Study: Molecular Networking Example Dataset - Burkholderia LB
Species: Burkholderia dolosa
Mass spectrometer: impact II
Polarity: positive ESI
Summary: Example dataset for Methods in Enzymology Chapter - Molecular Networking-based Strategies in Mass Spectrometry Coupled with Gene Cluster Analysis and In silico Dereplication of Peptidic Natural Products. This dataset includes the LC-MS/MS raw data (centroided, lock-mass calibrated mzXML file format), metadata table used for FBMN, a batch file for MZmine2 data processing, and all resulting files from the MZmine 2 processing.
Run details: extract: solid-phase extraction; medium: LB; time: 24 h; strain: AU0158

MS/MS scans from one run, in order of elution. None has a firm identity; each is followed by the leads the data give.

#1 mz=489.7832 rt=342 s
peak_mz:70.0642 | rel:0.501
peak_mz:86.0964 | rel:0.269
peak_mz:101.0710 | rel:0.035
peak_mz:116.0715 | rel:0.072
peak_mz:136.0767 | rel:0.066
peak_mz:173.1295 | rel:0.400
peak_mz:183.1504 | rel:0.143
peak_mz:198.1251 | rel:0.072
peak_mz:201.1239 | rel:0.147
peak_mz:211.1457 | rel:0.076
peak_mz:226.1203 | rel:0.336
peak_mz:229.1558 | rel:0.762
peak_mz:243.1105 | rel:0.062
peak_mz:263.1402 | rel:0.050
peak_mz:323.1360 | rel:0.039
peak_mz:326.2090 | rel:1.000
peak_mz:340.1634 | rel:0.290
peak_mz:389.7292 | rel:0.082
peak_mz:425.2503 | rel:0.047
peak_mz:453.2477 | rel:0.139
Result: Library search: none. No confident formula. Fragments with one fitting formula: 136.0767 C8H10NO+, 116.0715 C5H10NO2+, 86.0964 C5H12N+. Often a marker: 86.0964 (leucine or isoleucine immonium); isomers are possible.

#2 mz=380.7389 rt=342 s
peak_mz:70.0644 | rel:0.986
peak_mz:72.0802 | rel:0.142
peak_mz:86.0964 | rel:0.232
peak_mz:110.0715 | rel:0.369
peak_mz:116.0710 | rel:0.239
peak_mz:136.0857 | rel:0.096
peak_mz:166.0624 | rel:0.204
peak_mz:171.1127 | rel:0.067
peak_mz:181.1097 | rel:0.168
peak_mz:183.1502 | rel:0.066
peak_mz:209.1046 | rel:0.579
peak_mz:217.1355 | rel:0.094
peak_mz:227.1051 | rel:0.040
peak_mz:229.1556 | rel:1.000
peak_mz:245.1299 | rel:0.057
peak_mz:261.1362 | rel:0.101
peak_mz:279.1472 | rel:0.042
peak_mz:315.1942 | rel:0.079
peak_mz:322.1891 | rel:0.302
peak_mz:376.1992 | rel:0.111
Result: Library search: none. No confident formula. Fragments with one fitting formula: 116.0710 C5H10NO2+, 110.0715 C5H8N3+, 86.0964 C5H12N+. Often a marker: 110.0715 (histidine immonium), 86.0964 (leucine or isoleucine immonium); isomers are possible.

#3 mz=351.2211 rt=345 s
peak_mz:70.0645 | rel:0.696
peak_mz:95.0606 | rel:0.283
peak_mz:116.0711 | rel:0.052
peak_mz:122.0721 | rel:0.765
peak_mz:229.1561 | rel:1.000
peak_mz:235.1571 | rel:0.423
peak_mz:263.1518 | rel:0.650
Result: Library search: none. No confident formula. Fragments with one fitting formula: 116.0711 C5H10NO2+, 95.0606 C5H7N2+.

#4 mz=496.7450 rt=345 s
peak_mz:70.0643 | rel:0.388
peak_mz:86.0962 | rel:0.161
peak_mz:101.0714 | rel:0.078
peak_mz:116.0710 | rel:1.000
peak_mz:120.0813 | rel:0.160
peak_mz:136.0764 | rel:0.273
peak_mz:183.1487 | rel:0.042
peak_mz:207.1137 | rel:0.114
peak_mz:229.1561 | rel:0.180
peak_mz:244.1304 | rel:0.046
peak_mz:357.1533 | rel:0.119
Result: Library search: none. No confident formula. Fragments with one fitting formula: 136.0764 C8H10NO+, 120.0813 C8H10N+, 116.0710 C5H10NO2+, 101.0714 C4H9N2O+, 86.0962 C5H12N+. Often a marker: 136.0764 (tyrosine immonium), 120.0813 (phenylalanine immonium), 86.0962 (leucine or isoleucine immonium); isomers are possible.

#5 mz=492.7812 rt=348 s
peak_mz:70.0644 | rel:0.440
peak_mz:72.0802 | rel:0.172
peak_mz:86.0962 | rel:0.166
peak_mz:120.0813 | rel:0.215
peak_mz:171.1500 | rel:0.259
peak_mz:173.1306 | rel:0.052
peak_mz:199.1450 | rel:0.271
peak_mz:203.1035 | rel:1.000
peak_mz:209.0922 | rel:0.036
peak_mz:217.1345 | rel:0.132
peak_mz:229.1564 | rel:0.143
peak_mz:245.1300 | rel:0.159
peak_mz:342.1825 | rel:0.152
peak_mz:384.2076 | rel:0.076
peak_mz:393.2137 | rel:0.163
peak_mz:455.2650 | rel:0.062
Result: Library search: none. No confident formula. Fragments with one fitting formula: 171.1500 C9H19N2O+, 120.0813 C8H10N+, 86.0962 C5H12N+. Often a marker: 120.0813 (phenylalanine immonium), 86.0962 (leucine or isoleucine immonium); isomers are possible.

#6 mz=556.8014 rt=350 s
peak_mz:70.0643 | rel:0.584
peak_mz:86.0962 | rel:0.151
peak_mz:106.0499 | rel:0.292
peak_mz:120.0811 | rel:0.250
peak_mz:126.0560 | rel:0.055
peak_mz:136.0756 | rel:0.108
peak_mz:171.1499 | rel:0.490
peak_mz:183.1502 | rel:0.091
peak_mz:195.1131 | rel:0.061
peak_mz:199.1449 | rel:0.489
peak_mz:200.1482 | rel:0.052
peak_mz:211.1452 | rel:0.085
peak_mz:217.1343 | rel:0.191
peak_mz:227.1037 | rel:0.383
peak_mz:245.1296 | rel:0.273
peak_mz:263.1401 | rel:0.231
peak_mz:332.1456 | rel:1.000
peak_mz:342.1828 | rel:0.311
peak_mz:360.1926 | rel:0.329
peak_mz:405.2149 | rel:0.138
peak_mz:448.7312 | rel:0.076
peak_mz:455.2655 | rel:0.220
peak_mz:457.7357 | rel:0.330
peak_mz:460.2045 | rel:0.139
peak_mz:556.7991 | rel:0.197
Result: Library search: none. No confident formula. Fragments with one fitting formula: 171.1499 C9H19N2O+, 126.0560 C6H8NO2+, 120.0811 C8H10N+, 106.0499 C3H8NO3+, 86.0962 C5H12N+. Often a marker: 120.0811 (phenylalanine immonium), 86.0962 (leucine or isoleucine immonium); isomers are possible.

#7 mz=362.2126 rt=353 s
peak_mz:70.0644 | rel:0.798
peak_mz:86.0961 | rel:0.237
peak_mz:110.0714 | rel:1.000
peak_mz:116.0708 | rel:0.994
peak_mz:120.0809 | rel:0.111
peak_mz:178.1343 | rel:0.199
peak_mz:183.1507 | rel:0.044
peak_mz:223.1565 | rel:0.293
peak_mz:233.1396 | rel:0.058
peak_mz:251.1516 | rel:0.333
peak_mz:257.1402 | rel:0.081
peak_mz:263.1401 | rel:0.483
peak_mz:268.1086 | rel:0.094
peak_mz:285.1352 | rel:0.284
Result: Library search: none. No confident formula. Fragments with one fitting formula: 120.0809 C8H10N+, 116.0708 C5H10NO2+, 110.0714 C5H8N3+, 86.0961 C5H12N+. Often a marker: 110.0714 (histidine immonium), 86.0961 (leucine or isoleucine immonium); isomers are possible.

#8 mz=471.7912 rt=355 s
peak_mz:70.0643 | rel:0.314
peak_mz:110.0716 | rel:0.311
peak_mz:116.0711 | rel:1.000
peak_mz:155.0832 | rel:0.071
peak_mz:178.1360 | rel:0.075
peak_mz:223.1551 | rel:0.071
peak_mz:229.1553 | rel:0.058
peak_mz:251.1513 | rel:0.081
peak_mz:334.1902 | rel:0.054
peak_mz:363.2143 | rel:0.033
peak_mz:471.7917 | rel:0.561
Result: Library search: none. No confident formula. Fragments with one fitting formula: 116.0711 C5H10NO2+, 110.0716 C5H8N3+. Often a marker: 110.0716 (histidine immonium); isomers are possible.

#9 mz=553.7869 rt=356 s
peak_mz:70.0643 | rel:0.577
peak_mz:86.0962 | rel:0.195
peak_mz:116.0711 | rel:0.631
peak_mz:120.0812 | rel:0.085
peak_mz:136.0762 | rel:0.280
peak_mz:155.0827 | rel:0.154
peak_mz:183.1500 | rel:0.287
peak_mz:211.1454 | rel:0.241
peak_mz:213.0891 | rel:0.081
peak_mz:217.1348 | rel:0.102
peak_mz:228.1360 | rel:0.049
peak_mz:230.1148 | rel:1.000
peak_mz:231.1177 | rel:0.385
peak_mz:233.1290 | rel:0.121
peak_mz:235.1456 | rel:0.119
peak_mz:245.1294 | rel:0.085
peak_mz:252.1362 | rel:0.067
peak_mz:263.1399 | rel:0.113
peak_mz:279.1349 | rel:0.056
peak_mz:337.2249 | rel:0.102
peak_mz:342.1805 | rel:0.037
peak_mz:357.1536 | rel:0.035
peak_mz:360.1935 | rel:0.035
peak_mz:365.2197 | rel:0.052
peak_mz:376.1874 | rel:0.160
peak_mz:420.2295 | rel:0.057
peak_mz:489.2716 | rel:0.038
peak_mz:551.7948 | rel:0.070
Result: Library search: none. No confident formula. Fragments with one fitting formula: 136.0762 C8H10NO+, 120.0812 C8H10N+, 116.0711 C5H10NO2+, 86.0962 C5H12N+. Often a marker: 136.0762 (tyrosine immonium), 86.0962 (leucine or isoleucine immonium); isomers are possible.

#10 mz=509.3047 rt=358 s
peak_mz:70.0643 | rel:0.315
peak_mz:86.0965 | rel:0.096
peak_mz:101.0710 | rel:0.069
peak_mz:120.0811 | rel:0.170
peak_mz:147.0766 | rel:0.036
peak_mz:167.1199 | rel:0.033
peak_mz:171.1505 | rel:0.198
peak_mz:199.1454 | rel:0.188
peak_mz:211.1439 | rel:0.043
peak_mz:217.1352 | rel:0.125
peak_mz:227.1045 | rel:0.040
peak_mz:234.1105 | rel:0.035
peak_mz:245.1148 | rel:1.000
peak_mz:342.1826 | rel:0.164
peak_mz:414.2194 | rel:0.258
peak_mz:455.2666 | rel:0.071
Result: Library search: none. No confident formula. Fragments with one fitting formula: 120.0811 C8H10N+, 101.0710 C4H9N2O+, 86.0965 C5H12N+. Often a marker: 120.0811 (phenylalanine immonium); isomers are possible.

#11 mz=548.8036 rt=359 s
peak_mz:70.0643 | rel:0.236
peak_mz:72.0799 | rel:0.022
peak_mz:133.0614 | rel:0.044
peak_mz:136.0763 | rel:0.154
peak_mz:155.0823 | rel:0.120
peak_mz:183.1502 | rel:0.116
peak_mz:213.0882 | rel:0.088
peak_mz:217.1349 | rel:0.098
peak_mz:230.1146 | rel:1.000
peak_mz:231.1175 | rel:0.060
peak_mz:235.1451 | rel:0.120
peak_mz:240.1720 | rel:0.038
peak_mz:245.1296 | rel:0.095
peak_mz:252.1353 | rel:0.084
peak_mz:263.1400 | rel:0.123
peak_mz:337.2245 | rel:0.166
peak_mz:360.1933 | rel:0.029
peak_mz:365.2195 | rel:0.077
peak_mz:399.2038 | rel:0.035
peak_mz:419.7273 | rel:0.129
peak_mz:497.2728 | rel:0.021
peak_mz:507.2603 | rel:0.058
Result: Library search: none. No confident formula. Fragments with one fitting formula: 155.0823 C7H11N2O2+, 136.0763 C8H10NO+. Often a marker: 136.0763 (tyrosine immonium); isomers are possible.

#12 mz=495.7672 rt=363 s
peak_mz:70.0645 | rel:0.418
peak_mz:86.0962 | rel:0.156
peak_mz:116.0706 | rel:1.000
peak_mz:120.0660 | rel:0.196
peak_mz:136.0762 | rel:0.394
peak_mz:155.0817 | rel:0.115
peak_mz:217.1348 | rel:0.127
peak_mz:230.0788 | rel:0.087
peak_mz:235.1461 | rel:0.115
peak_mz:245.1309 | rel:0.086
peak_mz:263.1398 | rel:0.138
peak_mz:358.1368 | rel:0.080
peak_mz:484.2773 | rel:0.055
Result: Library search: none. No confident formula. Fragments with one fitting formula: 155.0817 C7H11N2O2+, 136.0762 C8H10NO+, 120.0660 C4H10NO3+, 116.0706 C5H10NO2+, 86.0962 C5H12N+. Often a marker: 136.0762 (tyrosine immonium), 86.0962 (leucine or isoleucine immonium); isomers are possible.

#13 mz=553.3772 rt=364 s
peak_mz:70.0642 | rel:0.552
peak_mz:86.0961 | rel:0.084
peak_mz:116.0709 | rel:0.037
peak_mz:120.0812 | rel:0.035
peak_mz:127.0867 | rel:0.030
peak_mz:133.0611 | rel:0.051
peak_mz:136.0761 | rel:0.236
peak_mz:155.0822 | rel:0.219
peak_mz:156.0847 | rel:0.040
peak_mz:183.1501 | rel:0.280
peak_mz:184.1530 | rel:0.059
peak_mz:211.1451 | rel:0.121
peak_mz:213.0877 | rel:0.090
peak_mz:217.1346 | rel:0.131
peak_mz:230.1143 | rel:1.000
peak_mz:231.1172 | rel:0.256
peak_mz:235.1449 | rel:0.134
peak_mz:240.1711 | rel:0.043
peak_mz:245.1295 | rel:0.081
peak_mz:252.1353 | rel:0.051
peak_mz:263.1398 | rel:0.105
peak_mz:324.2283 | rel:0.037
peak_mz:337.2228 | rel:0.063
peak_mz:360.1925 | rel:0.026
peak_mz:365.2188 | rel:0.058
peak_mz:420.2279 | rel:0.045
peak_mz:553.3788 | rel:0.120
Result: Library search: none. No confident formula. Fragments with one fitting formula: 155.0822 C7H11N2O2+, 136.0761 C8H10NO+, 86.0961 C5H12N+. Often a marker: 136.0761 (tyrosine immonium); isomers are possible.

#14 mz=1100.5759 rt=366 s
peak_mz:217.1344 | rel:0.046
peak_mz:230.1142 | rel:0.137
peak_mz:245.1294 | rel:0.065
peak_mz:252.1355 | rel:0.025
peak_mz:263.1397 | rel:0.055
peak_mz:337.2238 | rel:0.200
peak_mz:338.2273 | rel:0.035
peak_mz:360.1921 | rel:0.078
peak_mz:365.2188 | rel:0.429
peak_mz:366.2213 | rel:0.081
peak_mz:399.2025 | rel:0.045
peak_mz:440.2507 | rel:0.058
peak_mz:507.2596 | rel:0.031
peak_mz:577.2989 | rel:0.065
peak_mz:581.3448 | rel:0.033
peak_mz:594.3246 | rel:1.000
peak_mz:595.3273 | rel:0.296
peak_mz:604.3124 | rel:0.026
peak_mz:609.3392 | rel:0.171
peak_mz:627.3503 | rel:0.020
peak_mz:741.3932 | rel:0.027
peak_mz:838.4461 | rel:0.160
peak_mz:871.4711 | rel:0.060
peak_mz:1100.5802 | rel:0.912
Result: The ion is C55H78N11O13+.

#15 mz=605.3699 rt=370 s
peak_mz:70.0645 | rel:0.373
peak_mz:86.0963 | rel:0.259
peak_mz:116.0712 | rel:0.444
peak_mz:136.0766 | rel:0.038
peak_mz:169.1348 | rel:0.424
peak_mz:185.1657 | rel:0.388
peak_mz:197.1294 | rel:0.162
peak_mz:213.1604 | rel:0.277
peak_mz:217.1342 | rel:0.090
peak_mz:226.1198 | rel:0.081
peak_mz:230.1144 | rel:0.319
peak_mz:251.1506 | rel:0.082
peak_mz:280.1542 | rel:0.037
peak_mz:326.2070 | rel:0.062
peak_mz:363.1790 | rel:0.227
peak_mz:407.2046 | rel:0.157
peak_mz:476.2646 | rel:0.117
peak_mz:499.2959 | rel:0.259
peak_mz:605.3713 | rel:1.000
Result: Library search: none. No confident formula. Fragments with one fitting formula: 136.0766 C8H10NO+, 116.0712 C5H10NO2+, 86.0963 C5H12N+. Often a marker: 86.0963 (leucine or isoleucine immonium); isomers are possible.
